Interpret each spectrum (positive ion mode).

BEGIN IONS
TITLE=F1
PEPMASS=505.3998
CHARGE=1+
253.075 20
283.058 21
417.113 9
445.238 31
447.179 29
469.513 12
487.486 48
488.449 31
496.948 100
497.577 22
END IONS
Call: Ion formula probably C30H53N2O4+. This scan alone may not settle the call. Much of the strong signal is not assigned to this ion. Retention time: 1600 s.

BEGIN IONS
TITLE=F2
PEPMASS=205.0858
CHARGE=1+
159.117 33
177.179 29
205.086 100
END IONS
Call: Ion formula probably C12H13O3+. This scan alone may not settle the call. Retention time: 1600 s.

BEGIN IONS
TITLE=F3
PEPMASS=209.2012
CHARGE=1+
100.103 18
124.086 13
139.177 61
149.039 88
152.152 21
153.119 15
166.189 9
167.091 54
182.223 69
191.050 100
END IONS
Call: Ion formula probably C13H25N2+. This scan alone may not settle the call. Much of the strong signal is not assigned to this ion. Retention time: 1601 s.

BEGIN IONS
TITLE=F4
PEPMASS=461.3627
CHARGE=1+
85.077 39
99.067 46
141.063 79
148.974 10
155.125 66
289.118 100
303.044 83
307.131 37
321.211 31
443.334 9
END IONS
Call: Ion formula probably C29H49O4+. This scan alone may not settle the call. Much of the strong signal is not assigned to this ion. Retention time: 1605 s.

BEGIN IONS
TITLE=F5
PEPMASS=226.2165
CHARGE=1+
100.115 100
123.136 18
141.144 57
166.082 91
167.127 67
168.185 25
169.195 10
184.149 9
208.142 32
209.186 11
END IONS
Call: Ion formula probably C14H28NO+. Much of the strong signal is not assigned to this ion. Retention time: 1607 s.

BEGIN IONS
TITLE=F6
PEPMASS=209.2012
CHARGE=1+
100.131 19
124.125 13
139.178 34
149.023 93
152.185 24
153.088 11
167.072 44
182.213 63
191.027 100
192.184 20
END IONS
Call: Ion formula probably C13H25N2+. This scan alone may not settle the call. Much of the strong signal is not assigned to this ion. Retention time: 1617 s.

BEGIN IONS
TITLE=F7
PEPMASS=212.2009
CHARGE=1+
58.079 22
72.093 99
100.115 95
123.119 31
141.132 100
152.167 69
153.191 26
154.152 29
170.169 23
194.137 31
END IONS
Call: Ion formula probably C13H26NO+. Much of the strong signal is not assigned to this ion. Retention time: 1621 s.

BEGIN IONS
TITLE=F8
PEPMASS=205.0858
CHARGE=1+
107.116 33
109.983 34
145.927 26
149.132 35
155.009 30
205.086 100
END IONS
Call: Ion formula probably C12H13O3+. Retention time: 1628 s.

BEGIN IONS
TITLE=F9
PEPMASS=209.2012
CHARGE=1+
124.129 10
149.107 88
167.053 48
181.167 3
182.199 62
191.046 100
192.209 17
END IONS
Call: The ion is C13H25N2+. This scan alone may not settle the call. Much of the strong signal is not assigned to this ion. Retention time: 1629 s.

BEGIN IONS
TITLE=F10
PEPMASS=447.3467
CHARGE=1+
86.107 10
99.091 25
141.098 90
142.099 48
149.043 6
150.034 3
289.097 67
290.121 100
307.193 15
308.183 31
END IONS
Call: Ion formula probably C28H47O4+. This scan alone may not settle the call. Much of the strong signal is not assigned to this ion. Retention time: 1634 s.

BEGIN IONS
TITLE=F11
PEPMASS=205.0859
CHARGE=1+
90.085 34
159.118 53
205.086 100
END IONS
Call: Ion formula probably C12H13O3+. This scan alone may not settle the call. Retention time: 1637 s.

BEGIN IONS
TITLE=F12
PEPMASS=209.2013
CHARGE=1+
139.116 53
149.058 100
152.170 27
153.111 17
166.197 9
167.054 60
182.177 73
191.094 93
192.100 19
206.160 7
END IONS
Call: Ion formula probably C13H25N2+. This scan alone may not settle the call. Retention time: 1638 s.

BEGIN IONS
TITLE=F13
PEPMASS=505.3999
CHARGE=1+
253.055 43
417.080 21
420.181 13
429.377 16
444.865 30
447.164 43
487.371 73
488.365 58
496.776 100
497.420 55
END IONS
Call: Ion formula probably C30H53N2O4+. This scan alone may not settle the call. Retention time: 1640 s.

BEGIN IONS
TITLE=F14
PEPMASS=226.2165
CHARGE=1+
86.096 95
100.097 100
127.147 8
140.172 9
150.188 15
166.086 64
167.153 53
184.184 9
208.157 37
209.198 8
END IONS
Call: Ion formula probably C14H28NO+. This scan alone may not settle the call. Retention time: 1640 s.

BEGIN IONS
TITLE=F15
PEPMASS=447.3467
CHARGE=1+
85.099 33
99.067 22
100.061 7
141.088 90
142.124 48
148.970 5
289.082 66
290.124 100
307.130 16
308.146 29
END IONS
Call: Ion formula probably C28H47O4+. This scan alone may not settle the call. Much of the strong signal is not assigned to this ion. Retention time: 1643 s.

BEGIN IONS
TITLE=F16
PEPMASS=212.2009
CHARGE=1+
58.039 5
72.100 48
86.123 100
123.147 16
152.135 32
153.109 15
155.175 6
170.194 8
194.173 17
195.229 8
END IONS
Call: Ion formula probably C13H26NO+. Much of the strong signal is not assigned to this ion. Retention time: 1645 s.

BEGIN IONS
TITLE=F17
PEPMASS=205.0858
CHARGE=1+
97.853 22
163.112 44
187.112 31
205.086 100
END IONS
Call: Ion formula probably C12H13O3+. Retention time: 1647 s.

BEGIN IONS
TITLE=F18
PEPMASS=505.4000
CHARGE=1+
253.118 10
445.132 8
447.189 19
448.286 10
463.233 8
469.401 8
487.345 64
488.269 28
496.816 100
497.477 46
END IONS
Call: Ion formula probably C30H53N2O4+. This scan alone may not settle the call. Much of the strong signal is not assigned to this ion. Retention time: 1659 s.

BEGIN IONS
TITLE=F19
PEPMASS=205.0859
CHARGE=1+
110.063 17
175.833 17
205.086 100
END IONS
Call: Ion formula probably C12H13O3+. This scan alone may not settle the call. Retention time: 1659 s.

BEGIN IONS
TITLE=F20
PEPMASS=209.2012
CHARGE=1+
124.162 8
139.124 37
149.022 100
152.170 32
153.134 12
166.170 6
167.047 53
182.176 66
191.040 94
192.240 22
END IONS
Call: The ion is C13H25N2+. This scan alone may not settle the call. Much of the strong signal is not assigned to this ion. Retention time: 1660 s.

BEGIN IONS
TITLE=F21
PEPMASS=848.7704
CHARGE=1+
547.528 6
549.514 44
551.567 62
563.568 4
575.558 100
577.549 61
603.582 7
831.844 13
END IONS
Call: The ion is C53H102NO6+. This scan alone may not settle the call. Retention time: 1664 s.

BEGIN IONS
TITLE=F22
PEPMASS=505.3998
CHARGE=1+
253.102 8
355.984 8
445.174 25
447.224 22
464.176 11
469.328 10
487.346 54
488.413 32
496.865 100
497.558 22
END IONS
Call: Ion formula probably C30H53N2O4+. This scan alone may not settle the call. Much of the strong signal is not assigned to this ion. Retention time: 1669 s.

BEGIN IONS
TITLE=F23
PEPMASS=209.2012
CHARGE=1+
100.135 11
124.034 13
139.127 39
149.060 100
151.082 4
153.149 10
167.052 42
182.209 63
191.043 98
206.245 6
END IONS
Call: The ion is C13H25N2+. This scan alone may not settle the call. Much of the strong signal is not assigned to this ion. Retention time: 1671 s.

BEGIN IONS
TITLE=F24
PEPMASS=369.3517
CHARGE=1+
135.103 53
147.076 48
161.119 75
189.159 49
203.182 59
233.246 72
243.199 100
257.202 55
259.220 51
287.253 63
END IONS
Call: The ion is C27H45+. This scan alone may not settle the call. Much of the strong signal is not assigned to this ion. Retention time: 1673 s.

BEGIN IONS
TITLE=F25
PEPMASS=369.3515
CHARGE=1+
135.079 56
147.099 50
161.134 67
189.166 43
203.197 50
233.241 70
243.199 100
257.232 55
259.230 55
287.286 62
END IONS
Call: Ion formula probably C27H45+. This scan alone may not settle the call. Much of the strong signal is not assigned to this ion. Retention time: 1682 s.

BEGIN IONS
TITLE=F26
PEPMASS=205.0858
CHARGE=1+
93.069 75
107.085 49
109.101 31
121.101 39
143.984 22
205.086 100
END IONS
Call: Ion formula probably C12H13O3+. Retention time: 1685 s.
Peak formulas, by exact mass: 93.069 C7H9+ (C5H4O3 lost) | 107.085 C8H11+ (C4H2O3 lost) | 121.101 C9H13+ (C3O3 lost) | 205.086 C12H13O3+ precursor

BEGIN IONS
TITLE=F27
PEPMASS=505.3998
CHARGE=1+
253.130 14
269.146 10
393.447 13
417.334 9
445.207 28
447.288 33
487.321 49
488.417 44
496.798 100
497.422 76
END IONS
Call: The ion is C30H53N2O4+. This scan alone may not settle the call. Much of the strong signal is not assigned to this ion. Retention time: 1687 s.

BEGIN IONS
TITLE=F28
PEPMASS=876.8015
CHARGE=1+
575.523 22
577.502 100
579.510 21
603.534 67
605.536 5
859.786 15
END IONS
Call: The ion is C55H106NO6+. Retention time: 1688 s.

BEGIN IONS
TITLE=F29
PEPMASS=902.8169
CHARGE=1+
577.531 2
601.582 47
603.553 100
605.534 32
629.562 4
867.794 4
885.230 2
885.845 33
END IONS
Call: The ion is C57H108NO6+. Retention time: 1689 s.

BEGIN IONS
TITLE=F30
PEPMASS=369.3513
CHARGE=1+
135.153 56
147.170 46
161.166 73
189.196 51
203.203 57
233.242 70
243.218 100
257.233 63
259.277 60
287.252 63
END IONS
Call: Ion formula probably C27H45+. This scan alone may not settle the call. Much of the strong signal is not assigned to this ion. Retention time: 1693 s.

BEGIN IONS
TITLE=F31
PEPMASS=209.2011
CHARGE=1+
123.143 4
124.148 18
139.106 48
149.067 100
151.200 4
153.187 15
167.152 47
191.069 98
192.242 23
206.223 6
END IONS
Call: The ion is C13H25N2+. This scan alone may not settle the call. Much of the strong signal is not assigned to this ion. Retention time: 1694 s.

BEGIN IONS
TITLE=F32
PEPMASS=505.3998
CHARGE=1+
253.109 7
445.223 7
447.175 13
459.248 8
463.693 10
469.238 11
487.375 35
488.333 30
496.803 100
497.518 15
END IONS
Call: Ion formula probably C30H53N2O4+. This scan alone may not settle the call. Much of the strong signal is not assigned to this ion. Retention time: 1696 s.

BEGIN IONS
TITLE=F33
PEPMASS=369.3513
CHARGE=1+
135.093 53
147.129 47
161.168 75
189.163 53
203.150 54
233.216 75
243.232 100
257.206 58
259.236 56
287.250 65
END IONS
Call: Ion formula probably C27H45+. This scan alone may not settle the call. Much of the strong signal is not assigned to this ion. Retention time: 1701 s.

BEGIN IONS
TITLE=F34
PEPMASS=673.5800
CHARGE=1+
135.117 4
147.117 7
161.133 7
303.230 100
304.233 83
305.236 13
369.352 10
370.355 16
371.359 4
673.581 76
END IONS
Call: Ion formula probably C45H76NaO2+. The selected precursor is its M+2 isotope peak. Retention time: 1701 s.

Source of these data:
Instrument: LTQ Velos ETD
Method: LC-MS/MS lipidomics, positive mode
Run type: pooled QC
Title: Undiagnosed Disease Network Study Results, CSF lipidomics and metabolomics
